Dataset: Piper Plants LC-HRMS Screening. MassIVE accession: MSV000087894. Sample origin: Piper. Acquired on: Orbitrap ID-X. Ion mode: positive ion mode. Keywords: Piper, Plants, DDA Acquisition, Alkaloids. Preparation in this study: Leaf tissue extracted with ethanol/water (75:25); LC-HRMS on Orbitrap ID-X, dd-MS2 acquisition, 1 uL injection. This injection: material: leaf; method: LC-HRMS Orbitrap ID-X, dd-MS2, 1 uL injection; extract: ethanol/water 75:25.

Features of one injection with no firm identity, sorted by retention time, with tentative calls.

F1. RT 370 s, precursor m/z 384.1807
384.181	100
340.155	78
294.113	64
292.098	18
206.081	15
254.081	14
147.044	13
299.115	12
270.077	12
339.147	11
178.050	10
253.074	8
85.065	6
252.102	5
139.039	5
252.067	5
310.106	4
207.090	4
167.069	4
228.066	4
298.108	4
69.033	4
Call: Tentative composition C22H26NO5+. Confidence 0.75.
Peak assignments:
384.181 C22H26NO5+ precursor
340.155 C20H22NO4+ loss of C2H4O
310.106 C18H16NO4+ loss of C4H10O
299.115 C17H17NO4+•
298.108 C17H16NO4+ loss of C5H10O
254.081 C15H12NO3+
252.102 C16H14NO2+
206.081 C11H12NO3+
178.050 C9H8NO3+
167.069 C9H11O3+
147.044 C9H7O2+
139.039 C7H7O3+
85.065 C5H9O+
69.033 C4H5O+

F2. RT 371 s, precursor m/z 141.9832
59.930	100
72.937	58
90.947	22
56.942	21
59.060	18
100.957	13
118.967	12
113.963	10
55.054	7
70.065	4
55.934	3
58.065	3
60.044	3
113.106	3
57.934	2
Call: Likely inorganic or metal-containing ion. Confidence 0.80.

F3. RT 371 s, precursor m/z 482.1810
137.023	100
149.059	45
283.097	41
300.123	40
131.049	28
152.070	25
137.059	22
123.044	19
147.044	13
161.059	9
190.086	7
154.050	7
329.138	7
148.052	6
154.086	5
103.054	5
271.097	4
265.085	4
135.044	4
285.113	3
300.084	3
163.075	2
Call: Low-mass fragments fit 154.086 C8H12NO2+, 154.050 C7H8NO3+, 152.070 C8H10NO2+, 137.059 C8H9O2+, 123.044 C7H7O2+, 103.054 C8H7+.

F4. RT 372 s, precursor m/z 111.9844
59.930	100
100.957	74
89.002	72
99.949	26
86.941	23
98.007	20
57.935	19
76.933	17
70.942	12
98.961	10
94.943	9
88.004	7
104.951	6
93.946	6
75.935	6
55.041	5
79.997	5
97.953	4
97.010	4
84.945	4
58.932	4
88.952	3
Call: Likely inorganic or metal-containing ion. Confidence 0.80.

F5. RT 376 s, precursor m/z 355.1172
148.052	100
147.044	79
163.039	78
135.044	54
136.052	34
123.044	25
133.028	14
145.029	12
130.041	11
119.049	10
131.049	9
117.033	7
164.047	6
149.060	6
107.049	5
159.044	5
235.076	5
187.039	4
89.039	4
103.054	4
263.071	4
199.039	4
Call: Likely formula C20H18O6 ([M+H]+, ion C20H19O6+). Confidence 0.79.
Peak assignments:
235.076 C16H11O2+
187.039 C11H7O3+
163.039 C9H7O3+
159.044 C10H7O2+
149.060 C9H9O2+
148.052 C9H8O2+•
147.044 C9H7O2+
145.029 C9H5O2+
136.052 C8H8O2+•
135.044 C8H7O2+
133.028 C8H5O2+
131.049 C9H7O+
130.041 C9H6O+•
123.044 C7H7O2+
119.049 C8H7O+
117.033 C8H5O+
107.049 C7H7O+

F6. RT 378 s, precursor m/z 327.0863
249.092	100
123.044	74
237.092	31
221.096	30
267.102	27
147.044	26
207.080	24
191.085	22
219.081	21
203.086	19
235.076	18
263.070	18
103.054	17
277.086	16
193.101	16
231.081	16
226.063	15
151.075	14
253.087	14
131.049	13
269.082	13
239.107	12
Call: Tentative composition C18H15O6+. Confidence 0.88.
Peak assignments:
263.070 C17H11O3+ loss of CH2O2 + H2O
239.107 C16H15O2+ loss of C2O4
235.076 C16H11O2+ loss of C2H4O4
231.081 C17H11O+ loss of CH4O5
221.096 C16H13O+
219.081 C16H11O+
207.080 C15H11O+
203.086 C16H11+
193.101 C15H13+
191.085 C15H11+
147.044 C9H7O2+
131.049 C9H7O+
123.044 C7H7O2+
103.054 C8H7+

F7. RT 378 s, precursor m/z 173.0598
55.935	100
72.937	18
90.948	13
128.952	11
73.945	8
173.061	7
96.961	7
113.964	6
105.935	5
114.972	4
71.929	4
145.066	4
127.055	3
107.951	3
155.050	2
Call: Tentative composition C11H9O2+. This spectrum alone may not be enough to confirm it. Much of the strong signal is not assigned to this ion.

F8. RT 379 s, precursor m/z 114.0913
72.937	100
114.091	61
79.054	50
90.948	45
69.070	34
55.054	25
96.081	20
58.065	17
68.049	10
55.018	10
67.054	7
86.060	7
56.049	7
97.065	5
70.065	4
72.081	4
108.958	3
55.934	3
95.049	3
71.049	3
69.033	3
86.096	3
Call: Likely formula C6H11NO ([M+H]+, ion C6H12NO+). Confidence 0.79.
Chance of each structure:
0.12 Caprolactam, OC1=NCCCCC1 as [M+H]+
0.04 Aminocaproic acid, NCCCCCC(=O)O as [M+H-H2O]+
0.04 Leucine, CC(C)CC(N)C(=O)O as [M+H-H2O]+
0.03 3-iminohexan-2-one, CCCC(=N)C(C)=O as [M+H]+
0.77 not listed
Peak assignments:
114.091 C6H12NO+ precursor
97.065 C6H9O+ loss of NH3
96.081 C6H10N+ loss of H2O
86.060 C4H8NO+ loss of C2H4
79.054 C6H7+ loss of H2O + NH3
70.065 C4H8N+ loss of C2H4O
69.070 C5H9+ loss of CH3NO
68.049 C4H6N+ loss of C2H6O
67.054 C5H7+ loss of CH5NO
58.065 C3H8N+ loss of C3H4O
56.049 C3H6N+ loss of C3H6O
55.054 C4H7+ loss of C2H5NO
55.018 C3H3O+ loss of C3H9N

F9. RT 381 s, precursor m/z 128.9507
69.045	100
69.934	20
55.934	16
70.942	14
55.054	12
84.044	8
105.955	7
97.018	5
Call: Tentative composition C2H3Cl2O2+. This spectrum alone may not be enough to confirm it. Much of the strong signal is not assigned to this ion.

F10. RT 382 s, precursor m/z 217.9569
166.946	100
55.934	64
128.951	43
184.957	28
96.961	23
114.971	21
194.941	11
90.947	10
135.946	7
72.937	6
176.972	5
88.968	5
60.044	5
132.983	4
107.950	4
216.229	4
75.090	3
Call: Likely inorganic or metal-containing ion. Confidence 0.80.

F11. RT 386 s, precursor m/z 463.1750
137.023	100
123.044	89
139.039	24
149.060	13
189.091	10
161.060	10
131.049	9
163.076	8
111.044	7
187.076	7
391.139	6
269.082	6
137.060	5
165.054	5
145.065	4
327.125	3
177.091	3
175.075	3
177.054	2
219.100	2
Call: Tentative composition C27H27O7+. Confidence 0.51.
Peak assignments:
189.091 C12H13O2+
187.076 C12H11O2+
165.054 C9H9O3+
163.076 C10H11O2+
161.060 C10H9O2+
149.060 C9H9O2+
145.065 C10H9O+
139.039 C7H7O3+
137.060 C8H9O2+
137.023 C7H5O3+
131.049 C9H7O+
123.044 C7H7O2+
111.044 C6H7O2+

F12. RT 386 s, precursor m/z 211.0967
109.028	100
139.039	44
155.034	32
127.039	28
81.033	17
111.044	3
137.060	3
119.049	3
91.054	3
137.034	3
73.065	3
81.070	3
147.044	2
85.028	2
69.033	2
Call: Likely formula C11H14O4 ([M+H]+, ion C11H15O4+). Confidence 0.76.
Peak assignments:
155.034 C7H7O4+ loss of C4H8
139.039 C7H7O3+ loss of C4H8O
127.039 C6H7O3+ loss of C5H8O
109.028 C6H5O2+
81.033 C5H5O+

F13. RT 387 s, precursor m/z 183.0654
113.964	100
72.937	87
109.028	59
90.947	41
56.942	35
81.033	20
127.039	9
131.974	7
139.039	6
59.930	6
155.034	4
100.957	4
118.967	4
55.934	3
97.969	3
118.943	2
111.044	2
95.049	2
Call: Likely formula C9H10O4 ([M+H]+, ion C9H11O4+). Much of the strong signal is not assigned to this ion.

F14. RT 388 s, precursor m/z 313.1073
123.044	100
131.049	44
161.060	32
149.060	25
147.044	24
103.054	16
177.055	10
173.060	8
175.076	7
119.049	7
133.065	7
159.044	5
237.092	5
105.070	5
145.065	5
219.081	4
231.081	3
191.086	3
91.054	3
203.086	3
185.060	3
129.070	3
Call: Likely formula C18H16O5 ([M+H]+, ion C18H17O5+). Confidence 0.79.
Peak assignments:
237.092 C16H13O2+ loss of C2H4O3
219.081 C16H11O+ loss of C2H6O4
177.055 C10H9O3+
175.076 C11H11O2+
173.060 C11H9O2+
161.060 C10H9O2+
159.044 C10H7O2+
149.060 C9H9O2+
147.044 C9H7O2+
145.065 C10H9O+
133.065 C9H9O+
131.049 C9H7O+
123.044 C7H7O2+
119.049 C8H7O+
105.070 C8H9+
103.054 C8H7+

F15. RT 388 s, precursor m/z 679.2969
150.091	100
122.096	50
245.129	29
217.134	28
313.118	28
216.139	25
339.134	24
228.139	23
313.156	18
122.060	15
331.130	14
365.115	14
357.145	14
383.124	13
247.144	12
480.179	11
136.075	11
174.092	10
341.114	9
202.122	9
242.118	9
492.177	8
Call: Tentative composition C35H43N4O10+. Another ion of the same compound would help confirm this. Confidence 0.57.
Peak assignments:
383.124 C20H19N2O6+
365.115 C23H15N3O2+•
357.145 C19H21N2O5+
331.130 C20H17N3O2+•
313.156 C21H19N3+•
313.118 C17H17N2O4+
247.144 C14H19N2O2+
245.129 C14H17N2O2+
242.118 C15H16NO2+
217.134 C13H17N2O+
216.139 C14H18NO+
202.122 C13H16NO+
150.091 C9H12NO+
136.075 C8H10NO+
122.096 C8H12N+
122.060 C7H8NO+

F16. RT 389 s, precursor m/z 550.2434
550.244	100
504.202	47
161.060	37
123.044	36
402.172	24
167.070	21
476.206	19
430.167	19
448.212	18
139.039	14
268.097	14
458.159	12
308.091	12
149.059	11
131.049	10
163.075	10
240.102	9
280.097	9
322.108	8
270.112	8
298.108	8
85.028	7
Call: Tentative composition C31H36NO8+. Confidence 0.58.
Peak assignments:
550.244 C31H36NO8+ precursor
504.202 C29H30NO7+ loss of C2H6O
476.206 C28H30NO6+ loss of C3H6O2
448.212 C27H30NO5+
308.091 C18H14NO4+
280.097 C17H14NO3+
270.112 C16H16NO3+
268.097 C16H14NO3+
240.102 C15H14NO2+
167.070 C9H11O3+
163.075 C10H11O2+
161.060 C10H9O2+
149.059 C9H9O2+
139.039 C7H7O3+
131.049 C9H7O+
123.044 C7H7O2+
85.028 C4H5O2+

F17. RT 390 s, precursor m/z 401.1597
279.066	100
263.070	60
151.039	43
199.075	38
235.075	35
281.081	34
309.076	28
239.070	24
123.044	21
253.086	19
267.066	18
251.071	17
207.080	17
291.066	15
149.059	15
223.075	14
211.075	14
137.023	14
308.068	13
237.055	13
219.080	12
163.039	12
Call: Tentative composition C22H25O7+. Confidence 0.63.
Peak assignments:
281.081 C17H13O4+
267.066 C16H11O4+
253.086 C16H13O3+
251.071 C16H11O3+
239.070 C15H11O3+
237.055 C15H9O3+
235.075 C16H11O2+
223.075 C15H11O2+
219.080 C16H11O+
211.075 C14H11O2+
207.080 C15H11O+
199.075 C13H11O2+
163.039 C9H7O3+
151.039 C8H7O3+
149.059 C9H9O2+
137.023 C7H5O3+
123.044 C7H7O2+

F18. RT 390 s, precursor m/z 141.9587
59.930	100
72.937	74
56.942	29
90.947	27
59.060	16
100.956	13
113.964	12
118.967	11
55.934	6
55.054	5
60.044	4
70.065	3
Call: Likely inorganic or metal-containing ion. Confidence 0.80.

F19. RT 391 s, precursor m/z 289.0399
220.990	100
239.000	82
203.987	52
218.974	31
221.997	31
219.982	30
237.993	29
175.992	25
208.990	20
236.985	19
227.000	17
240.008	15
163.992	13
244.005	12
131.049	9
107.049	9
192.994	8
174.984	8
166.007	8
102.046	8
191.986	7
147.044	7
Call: Unknown.

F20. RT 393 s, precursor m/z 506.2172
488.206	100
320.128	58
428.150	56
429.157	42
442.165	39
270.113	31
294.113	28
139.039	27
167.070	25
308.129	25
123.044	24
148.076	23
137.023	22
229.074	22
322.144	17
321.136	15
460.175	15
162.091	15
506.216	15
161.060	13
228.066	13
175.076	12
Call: Neutral losses: H2O to 488.206, C2H6O to 460.175. Low-mass fragments fit 139.039 C7H7O3+, 123.044 C7H7O2+. Formula candidates: C24H37NNaO7S+ 0.16.

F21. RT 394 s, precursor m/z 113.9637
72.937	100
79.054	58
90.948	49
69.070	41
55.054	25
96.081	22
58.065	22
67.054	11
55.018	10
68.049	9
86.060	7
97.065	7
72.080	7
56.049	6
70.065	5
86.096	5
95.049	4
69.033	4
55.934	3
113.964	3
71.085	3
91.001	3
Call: Likely iron adduct ion: FeC2H4NO+. A better scan would help confirm this. Confidence 0.95.

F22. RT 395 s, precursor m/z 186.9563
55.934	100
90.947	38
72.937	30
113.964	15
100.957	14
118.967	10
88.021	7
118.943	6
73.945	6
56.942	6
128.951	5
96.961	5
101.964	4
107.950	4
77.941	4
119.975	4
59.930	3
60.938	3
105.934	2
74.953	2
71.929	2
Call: Likely inorganic or metal-containing ion. Confidence 0.80.
